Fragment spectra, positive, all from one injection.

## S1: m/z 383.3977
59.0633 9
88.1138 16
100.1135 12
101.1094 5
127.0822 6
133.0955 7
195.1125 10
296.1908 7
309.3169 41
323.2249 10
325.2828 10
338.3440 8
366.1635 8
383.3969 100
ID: Best ion formula, uncertain: C24H51N2O+. This scan alone may not settle the call. RT = 4.5 min

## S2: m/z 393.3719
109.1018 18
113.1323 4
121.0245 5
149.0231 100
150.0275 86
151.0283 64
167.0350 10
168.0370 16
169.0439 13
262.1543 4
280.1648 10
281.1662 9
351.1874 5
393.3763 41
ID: Best ion formula, uncertain: C26H49O2+. This ion alone may not settle the call. Some main peaks are unassigned, so the spectrum may be mixed. RT = 4.5 min

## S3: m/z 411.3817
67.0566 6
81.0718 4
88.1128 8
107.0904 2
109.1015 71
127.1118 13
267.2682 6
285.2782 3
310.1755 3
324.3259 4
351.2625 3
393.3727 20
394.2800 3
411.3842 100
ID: Losses from the precursor: H2O to 393.3727. Best ion formula, uncertain: C26H51O3+. This ion alone may not settle the call. Confidence 0.70. RT = 4.5 min

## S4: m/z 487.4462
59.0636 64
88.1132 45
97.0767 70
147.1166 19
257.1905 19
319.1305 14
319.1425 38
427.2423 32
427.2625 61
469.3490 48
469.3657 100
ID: Fragments with one fitting formula: 147.1166 C11H15+, 97.0767 C5H9N2+. RT = 4.6 min

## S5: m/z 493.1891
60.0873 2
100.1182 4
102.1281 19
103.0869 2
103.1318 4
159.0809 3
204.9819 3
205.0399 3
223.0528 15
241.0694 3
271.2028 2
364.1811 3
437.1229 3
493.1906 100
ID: Fragments with one fitting formula: 103.0869 C4H11N2O+, 102.1281 C6H16N+. RT = 4.6 min

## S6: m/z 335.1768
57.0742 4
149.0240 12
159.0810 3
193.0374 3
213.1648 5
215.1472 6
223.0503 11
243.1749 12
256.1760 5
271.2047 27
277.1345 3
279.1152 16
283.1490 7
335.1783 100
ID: Losses from the precursor: C4H8 to 279.1152. Best ion formula, uncertain: C19H28O3P+. May be an in-source fragment. RT = 4.6 min

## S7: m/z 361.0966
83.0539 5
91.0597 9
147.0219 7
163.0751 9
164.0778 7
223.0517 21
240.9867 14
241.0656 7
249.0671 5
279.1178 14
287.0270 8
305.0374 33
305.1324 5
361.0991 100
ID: Best ion formula, uncertain: C15H23O6P2+. May be an in-source fragment. RT = 4.6 min

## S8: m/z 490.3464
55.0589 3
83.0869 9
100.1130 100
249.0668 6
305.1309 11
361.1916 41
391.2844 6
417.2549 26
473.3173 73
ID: Main product ions: 473.3173 C29H46O3P+, 417.2549 C25H38O3P+, 361.1916 C21H30O3P+. Best ion formula, uncertain: C29H49NO3P+. Confidence 0.64. RT = 4.6 min

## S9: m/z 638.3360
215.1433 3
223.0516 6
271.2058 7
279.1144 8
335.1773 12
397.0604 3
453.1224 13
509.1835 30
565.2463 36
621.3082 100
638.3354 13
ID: Fragments: 621.3082 C33H51O7P2+, 565.2463 C29H43O7P2+, 509.1835 C25H35O7P2+. Best ion formula, uncertain: C33H54NO7P2+. Confidence 0.59. RT = 4.6 min.
Ranked candidates for C33H50O7P2 [M+NH4]+: 0.39 CC(C)(C)c1ccc(OP2OCC3(CO2)COP(=O)(Oc2ccc(C(C)(C)C)cc2C(C)(C)C)OC3)c(C(C)(C)C)c1; 0.61 not listed

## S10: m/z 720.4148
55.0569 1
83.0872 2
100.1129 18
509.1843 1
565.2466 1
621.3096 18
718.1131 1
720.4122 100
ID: Fragments with one fitting formula: 100.1129 C6H14N+. Tentative formulas, best first: C39H62NO9S+, score 0.29. RT = 4.6 min

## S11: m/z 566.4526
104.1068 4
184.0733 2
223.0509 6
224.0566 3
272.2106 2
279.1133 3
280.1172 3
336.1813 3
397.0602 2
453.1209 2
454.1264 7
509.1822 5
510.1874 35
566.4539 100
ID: Assigned ions: 184.0733 C5H15NO4P+, 104.1068 C5H14NO+. Best ion formula, uncertain: C30H65NO6P+. RT = 4.6 min

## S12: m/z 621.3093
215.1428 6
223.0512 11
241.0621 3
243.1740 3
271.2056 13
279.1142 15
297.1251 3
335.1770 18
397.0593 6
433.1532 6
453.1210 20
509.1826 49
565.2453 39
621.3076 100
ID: Fragment formulas: 453.1210 C21H27O7P2+, 279.1142 C15H20O3P+, 271.2056 C19H27O+, 223.0512 C11H12O3P+. C33H51O7P2+; most likely C33H50O7P2 as [M+H]+. No structure assigned. Confidence 0.95. RT = 4.6 min.
Ranked candidates for C33H50O7P2 [M+H]+: 0.30 CC(C)(C)c1ccc(OP2OCC3(CO2)COP(=O)(Oc2ccc(C(C)(C)C)cc2C(C)(C)C)OC3)c(C(C)(C)C)c1; 0.04 CC(C)(C)c1ccc(OP2(=O)OCC3(CO2)COP(=O)(c2ccc(C(C)(C)C)cc2C(C)(C)C)OC3)c(C(C)(C)C)c1 (in silico); 0.66 not listed

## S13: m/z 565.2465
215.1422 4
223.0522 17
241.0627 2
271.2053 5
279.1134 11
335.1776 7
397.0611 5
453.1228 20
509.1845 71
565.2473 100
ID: Losses from the precursor: C4H8 to 509.1845. Best ion formula, uncertain: C29H43O7P2+. Confidence 0.58. RT = 4.7 min

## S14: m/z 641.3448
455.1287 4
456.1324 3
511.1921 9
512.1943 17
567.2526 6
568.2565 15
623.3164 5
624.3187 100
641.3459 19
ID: Losses from the precursor: NH3 to 624.3187. Tentative formulas, best first: C39H46N4NaO3+, score 0.08. RT = 4.7 min

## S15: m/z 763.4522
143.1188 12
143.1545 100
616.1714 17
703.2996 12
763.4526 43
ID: Fragments with one fitting formula: 143.1545 C8H19N2+, 143.1188 C7H15N2O+. RT = 4.7 min

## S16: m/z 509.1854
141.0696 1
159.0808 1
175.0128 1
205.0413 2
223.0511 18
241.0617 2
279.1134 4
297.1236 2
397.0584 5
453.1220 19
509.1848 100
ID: Likely metal adduct ion. Confidence 0.66. RT = 4.7 min

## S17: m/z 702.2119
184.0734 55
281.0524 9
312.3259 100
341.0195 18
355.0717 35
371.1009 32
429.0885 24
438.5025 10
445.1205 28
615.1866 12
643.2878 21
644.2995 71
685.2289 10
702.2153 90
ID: Likely siloxane background ion. Confidence 0.95. RT = 4.8 min

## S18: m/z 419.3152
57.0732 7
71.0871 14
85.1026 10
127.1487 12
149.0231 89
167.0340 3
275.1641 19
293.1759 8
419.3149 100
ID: Peaks explained: 293.1759 C17H25O4+, 275.1641 C17H23O3+, 149.0231 C8H5O3+, 127.1487 C9H19+. Likely Diisononyl phthalate, CC(C)CCCCCCOC(=O)c1ccccc1C(=O)OCCCCCCC(C)C or a close isomer (C26H42O4, [M+H]+). Confidence 0.76. RT = 4.8 min.
Ranked candidates for C26H42O4 [M+H]+: 0.76 Diisononyl phthalate, CC(C)CCCCCCOC(=O)c1ccccc1C(=O)OCCCCCCC(C)C; 0.08 Bis(3,5,5-trimethylhexyl) phthalate, CC(CCOC(=O)c1ccccc1C(=O)OCCC(C)CC(C)(C)C)CC(C)(C)C; 0.16 not listed

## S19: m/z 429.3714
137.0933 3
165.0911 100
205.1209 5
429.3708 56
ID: Tentative formulas, best first: C29H49O2+, score 0.68. RT = 4.8 min

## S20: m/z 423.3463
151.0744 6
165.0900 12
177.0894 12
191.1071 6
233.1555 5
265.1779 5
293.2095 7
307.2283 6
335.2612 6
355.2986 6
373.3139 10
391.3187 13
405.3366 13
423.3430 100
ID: Losses from the precursor: H2O to 405.3366. RT = 4.9 min

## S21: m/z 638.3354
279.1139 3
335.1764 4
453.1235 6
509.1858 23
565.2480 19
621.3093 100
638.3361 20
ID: Losses from the precursor: NH3 to 621.3093. Peaks explained: 621.3093 C33H51O7P2+, 565.2480 C29H43O7P2+, 509.1858 C25H35O7P2+. Best ion formula, uncertain: C33H54NO7P2+. Confidence 0.59. RT = 4.9 min.
Ranked candidates for C33H50O7P2 [M+NH4]+: 0.39 CC(C)(C)c1ccc(OP2OCC3(CO2)COP(=O)(Oc2ccc(C(C)(C)C)cc2C(C)(C)C)OC3)c(C(C)(C)C)c1; 0.61 not listed

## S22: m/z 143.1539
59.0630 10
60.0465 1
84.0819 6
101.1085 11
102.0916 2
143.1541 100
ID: Best ion formula, uncertain: C8H19N2+. This ion alone may not settle the call. RT = 5.0 min

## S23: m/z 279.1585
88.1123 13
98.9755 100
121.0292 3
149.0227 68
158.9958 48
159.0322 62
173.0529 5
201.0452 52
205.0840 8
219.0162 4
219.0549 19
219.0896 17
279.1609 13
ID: Best ion formula, uncertain: C16H23O4+. May be an in-source fragment. Some main peaks are unassigned, so the spectrum may be mixed. RT = 5.0 min

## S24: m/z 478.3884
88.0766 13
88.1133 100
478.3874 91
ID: Best ion formula, uncertain: C29H52NO4+. The call may need more than this one scan. RT = 5.0 min

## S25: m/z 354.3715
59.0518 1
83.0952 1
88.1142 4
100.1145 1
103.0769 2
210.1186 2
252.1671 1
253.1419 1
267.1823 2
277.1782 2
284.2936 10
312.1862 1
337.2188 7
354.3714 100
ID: No confident match or formula. RT = 5.0 min

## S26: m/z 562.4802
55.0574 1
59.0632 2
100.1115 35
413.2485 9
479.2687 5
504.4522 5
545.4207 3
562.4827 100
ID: Fragments with one fitting formula: 100.1115 C6H14N+. Tentative formulas, best first: C35H64NO4+, score 0.11. RT = 5.0 min

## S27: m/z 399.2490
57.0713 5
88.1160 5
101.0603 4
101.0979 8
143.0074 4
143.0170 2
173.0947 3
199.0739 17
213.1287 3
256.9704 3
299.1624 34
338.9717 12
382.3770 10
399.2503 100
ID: Main product ions: 299.1624 C12H28O6P+, 199.0739 C6H16O5P+. Tentatively Tri(butoxyethyl)phosphate, CCCCOCCOP(=O)(OCCOCCCC)OCCOCCCC or a related isomer (C18H39O7P, [M+H]+). Confidence 0.58. RT = 5.0 min.
Ranked candidates for C18H39O7P [M+H]+: 0.42 Tri(butoxyethyl)phosphate, CCCCOCCOP(=O)(OCCOCCCC)OCCOCCCC; 0.10 tris[1-(2-methylpropoxy)ethyl] phosphate, CC(C)COC(C)OP(=O)(OC(C)OCC(C)C)OC(C)OCC(C)C; 0.48 not listed

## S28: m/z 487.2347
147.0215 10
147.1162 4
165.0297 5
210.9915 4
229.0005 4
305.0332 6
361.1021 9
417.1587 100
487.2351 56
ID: C24H41O6P2+; most likely C24H40O6P2 as [M+H]+. No structure assigned. Confidence 0.78. RT = 5.1 min.
Ranked candidates for C24H40O6P2 [M+H]+: 0.20 CC(C)(C)COP1OCC2(CO1)COP(Oc1ccc(C(C)(C)C)cc1C(C)(C)C)OC2 (in silico); 0.80 not listed

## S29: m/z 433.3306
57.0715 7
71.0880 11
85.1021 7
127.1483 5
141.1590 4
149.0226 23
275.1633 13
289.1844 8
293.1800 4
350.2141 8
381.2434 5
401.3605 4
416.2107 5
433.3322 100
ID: Ion formula C27H45O4+; adduct and structure open. This scan alone may not settle the call. RT = 5.2 min

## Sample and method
Organism: Homo sapiens
Study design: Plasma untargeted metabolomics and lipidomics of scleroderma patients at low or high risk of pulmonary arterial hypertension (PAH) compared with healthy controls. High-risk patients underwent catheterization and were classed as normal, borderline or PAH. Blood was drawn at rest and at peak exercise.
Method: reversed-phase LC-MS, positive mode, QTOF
Treatment: peak exercise
Clinical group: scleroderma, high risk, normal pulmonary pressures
Material: plasma
Study: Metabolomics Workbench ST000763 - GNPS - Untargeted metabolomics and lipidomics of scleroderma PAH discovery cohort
